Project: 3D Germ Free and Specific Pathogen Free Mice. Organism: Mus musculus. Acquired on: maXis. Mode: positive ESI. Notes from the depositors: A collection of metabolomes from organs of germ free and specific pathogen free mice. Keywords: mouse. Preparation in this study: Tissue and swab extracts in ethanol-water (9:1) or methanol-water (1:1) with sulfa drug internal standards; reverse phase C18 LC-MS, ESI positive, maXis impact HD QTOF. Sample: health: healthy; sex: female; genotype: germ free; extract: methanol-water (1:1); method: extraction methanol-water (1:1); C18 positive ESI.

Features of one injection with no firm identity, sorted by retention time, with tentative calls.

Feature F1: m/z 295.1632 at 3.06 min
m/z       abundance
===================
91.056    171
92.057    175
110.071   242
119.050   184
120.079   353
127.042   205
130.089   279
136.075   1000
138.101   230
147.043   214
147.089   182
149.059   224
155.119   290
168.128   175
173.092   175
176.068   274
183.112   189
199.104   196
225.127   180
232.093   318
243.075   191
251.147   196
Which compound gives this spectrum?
Fragments with one fitting formula: 173.092 C7H13N2O3+, 110.071 C5H8N3+.

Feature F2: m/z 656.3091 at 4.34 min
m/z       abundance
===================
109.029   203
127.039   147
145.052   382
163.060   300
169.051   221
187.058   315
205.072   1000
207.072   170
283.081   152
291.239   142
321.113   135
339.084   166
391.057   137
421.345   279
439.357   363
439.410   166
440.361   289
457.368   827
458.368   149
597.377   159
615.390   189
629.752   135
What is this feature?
Fragments with one fitting formula: 127.039 C6H7O3+, 109.029 C6H5O2+.

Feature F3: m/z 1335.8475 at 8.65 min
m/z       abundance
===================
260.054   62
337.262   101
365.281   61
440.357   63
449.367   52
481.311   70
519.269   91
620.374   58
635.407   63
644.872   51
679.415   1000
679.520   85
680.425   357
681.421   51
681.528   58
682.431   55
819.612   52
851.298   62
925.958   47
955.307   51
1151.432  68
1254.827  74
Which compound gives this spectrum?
Ion formula C78H120NaO16+; adduct and structure open. Another ion of the same compound would help confirm this. Much of the strong signal is not assigned to this ion.

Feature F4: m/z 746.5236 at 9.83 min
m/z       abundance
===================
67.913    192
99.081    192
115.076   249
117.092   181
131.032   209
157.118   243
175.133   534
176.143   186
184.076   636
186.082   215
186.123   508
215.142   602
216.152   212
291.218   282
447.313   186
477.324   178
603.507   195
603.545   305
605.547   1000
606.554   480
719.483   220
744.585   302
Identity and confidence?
Fragments with one fitting formula: 117.092 C6H13O2+, 115.076 C6H11O2+, 99.081 C6H11O+.

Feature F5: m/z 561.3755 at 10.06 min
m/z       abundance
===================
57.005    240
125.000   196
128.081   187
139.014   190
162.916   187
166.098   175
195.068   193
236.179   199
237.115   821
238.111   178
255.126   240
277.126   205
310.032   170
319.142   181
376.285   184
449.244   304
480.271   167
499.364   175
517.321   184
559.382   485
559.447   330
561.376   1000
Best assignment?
Fragments with one fitting formula: 139.014 C5H3N2O3+, 128.081 C5H10N3O+.
